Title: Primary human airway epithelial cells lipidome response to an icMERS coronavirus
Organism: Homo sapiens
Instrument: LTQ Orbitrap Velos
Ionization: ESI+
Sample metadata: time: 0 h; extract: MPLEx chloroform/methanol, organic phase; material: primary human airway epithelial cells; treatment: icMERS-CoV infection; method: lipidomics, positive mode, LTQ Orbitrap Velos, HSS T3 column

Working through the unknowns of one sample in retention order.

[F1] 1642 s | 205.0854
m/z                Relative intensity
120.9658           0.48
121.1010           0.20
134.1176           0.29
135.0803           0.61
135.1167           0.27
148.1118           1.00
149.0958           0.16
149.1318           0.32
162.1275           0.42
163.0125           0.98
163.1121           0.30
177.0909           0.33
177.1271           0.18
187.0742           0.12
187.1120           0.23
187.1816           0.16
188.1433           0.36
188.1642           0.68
Best ion formula, uncertain: C12H13O3+. This spectrum alone may not be enough to confirm it.

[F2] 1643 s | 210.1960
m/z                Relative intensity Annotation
98.0963            0.16               C6H12N+
113.1072           0.09               C6H13N2+ (C6H11N lost)
138.1274           0.28               C9H16N+ (C3H8N2 lost)
148.1120           0.07
149.1197           0.08
150.0914           0.06
150.1274           0.04               C10H16N+ (C2H8N2 lost)
151.1226           0.08               C9H15N2+ (C3H9N lost)
153.1384           1.00               C9H17N2+ (C3H7N lost)
164.1067           0.09
168.1375           0.05
192.1377           0.08
193.1694           0.09               C12H21N2+ (NH3 lost)
210.1942           0.21               C12H24N3+ precursor
Ion C12H24N3+, likely [M+H]+ of C12H23N3; structure open.

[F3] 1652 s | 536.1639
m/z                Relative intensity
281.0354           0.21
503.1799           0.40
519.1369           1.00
Likely siloxane background ion. A better scan would help confirm this.

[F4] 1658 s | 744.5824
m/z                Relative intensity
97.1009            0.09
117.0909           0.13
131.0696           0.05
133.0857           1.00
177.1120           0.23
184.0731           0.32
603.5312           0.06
Small ions: 133.0857 C6H13O3+, 117.0909 C6H13O2+, 97.1009 C7H13+. Commonly read as 133.0857 (polyethylene glycol unit), though other structures fit.

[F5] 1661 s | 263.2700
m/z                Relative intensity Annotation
132.1381           1.00               C7H18NO+
Best ion formula, uncertain: C14H35N2O2+.

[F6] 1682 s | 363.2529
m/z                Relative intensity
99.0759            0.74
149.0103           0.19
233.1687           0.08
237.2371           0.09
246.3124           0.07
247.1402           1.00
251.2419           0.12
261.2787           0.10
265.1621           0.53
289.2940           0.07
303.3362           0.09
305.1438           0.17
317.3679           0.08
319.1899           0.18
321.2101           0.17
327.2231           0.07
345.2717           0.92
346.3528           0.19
The ion is C22H35O4+. A better scan would help confirm this. Much of the strong signal is not assigned to this ion.

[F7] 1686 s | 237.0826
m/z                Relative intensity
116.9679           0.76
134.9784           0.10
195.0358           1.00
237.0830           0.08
Likely calcium adduct ion: CaC8H21O3S+.

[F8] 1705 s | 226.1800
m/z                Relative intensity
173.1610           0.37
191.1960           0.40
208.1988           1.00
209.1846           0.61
The ion is C13H24NO2+. A better scan would help confirm this. Much of the strong signal is not assigned to this ion.

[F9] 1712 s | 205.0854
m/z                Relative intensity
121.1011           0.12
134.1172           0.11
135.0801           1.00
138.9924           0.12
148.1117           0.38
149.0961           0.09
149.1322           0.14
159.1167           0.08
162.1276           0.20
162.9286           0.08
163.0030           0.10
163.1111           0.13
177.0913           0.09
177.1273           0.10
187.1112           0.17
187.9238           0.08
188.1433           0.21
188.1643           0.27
Best ion formula, uncertain: C12H13O3+. This spectrum alone may not be enough to confirm it.

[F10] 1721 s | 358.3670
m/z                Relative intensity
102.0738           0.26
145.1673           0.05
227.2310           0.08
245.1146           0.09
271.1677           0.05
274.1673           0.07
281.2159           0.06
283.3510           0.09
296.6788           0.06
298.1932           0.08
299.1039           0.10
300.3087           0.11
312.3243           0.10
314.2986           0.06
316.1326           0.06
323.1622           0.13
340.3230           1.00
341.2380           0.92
Best ion formula, uncertain: C22H48NO2+.

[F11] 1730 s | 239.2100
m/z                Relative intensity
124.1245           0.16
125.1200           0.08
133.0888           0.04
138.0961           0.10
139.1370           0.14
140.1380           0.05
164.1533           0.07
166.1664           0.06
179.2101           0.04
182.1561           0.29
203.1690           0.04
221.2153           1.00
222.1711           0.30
The ion is C14H27N2O+. A better scan would help confirm this. Much of the strong signal is not assigned to this ion.

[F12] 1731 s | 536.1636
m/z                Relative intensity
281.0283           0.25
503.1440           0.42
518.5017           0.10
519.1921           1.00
Likely siloxane background ion. A better scan would help confirm this.

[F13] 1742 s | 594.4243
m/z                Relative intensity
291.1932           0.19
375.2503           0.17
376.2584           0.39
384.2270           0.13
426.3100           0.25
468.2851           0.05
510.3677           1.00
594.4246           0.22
Tentative formulas, best first: C36H56N3O4+ (98% of fragment height). Under C36H56N3O4+: fragment formulas: 510.3677 C31H48N3O3+, 468.2851 C27H38N3O4+, 426.3100 C26H40N3O2+, 384.2270 C22H30N3O3+, 376.2584 C21H34N3O3+.

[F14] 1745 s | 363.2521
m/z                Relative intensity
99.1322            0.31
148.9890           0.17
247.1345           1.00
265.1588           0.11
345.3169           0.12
The ion is C22H35O4+. A better scan would help confirm this.

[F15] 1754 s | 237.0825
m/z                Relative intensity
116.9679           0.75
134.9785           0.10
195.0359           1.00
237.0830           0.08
Likely calcium adduct ion: CaC8H21O3S+.

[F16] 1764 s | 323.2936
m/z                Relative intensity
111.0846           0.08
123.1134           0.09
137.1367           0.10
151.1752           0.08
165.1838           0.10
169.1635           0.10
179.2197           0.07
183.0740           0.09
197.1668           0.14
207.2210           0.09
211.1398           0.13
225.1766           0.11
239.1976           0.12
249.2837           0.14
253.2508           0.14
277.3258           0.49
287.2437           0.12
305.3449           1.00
The ion is C21H39O2+. A better scan would help confirm this. Much of the strong signal is not assigned to this ion.

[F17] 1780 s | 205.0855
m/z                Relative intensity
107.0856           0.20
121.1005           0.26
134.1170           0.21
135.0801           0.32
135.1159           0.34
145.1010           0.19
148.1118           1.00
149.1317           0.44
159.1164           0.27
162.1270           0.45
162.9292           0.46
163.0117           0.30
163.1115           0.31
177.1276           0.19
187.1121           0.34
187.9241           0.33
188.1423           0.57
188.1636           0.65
Best ion formula, uncertain: C12H13O3+. This spectrum alone may not be enough to confirm it.

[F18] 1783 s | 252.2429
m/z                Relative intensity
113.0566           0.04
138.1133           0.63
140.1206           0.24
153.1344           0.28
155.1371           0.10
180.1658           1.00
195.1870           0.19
The ion is C15H30N3+. A better scan would help confirm this. Much of the strong signal is not assigned to this ion.

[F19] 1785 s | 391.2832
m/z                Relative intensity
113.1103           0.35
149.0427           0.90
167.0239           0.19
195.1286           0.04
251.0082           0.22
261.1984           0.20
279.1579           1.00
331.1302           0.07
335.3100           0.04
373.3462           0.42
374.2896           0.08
Best ion formula, uncertain: C24H39O4+. Much of the strong signal is not assigned to this ion.

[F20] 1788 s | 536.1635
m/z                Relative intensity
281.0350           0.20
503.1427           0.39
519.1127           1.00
Likely siloxane background ion. A better scan would help confirm this.

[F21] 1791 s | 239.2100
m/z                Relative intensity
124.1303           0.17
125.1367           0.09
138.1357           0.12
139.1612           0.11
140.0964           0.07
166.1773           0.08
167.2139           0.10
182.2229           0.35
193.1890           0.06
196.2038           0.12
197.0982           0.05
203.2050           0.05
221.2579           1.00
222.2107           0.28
Best ion formula, uncertain: C14H27N2O+. A better scan would help confirm this. Much of the strong signal is not assigned to this ion.

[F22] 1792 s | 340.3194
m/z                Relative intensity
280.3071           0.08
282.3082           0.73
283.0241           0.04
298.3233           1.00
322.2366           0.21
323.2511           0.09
Best ion formula, uncertain: C21H42NO2+.

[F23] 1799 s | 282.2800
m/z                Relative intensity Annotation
95.0855            0.04               C7H11+
97.1010            0.04               C7H13+
100.0753           0.02               C5H10NO+
109.1009           0.03               C8H13+
111.1167           0.03               C8H15+
114.0911           0.02               C6H12NO+
121.1011           0.02               C9H13+
123.1168           0.02               C9H15+
128.1065           0.02               C7H14NO+
135.1166           0.03               C10H15+
142.1226           0.02               C8H16NO+
149.1319           0.02               C11H17+
156.1382           0.02               C9H18NO+
238.2524           0.13               C16H32N+ (C2H4O lost)
247.2416           0.08               C18H31+ (H2O + NH3 lost)
254.2831           0.02               C17H36N+ (CO lost)
265.2517           0.06               C18H33O+ (NH3 lost)
282.2785           1.00               C18H36NO+ precursor
Best ion formula, uncertain: C18H36NO+.

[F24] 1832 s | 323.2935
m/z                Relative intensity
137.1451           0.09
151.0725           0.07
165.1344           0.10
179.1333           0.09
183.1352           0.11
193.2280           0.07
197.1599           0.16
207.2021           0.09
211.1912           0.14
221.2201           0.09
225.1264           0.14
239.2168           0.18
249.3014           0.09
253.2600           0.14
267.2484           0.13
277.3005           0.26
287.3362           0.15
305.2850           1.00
Ion C21H39O2+, likely [M+H]+ of C21H38O2; structure open. Much of the strong signal is not assigned to this ion.

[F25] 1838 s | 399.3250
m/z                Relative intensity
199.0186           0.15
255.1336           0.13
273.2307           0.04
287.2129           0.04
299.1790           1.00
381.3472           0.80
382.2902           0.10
Best ion formula, uncertain: C27H43O2+. A better scan would help confirm this. Much of the strong signal is not assigned to this ion.
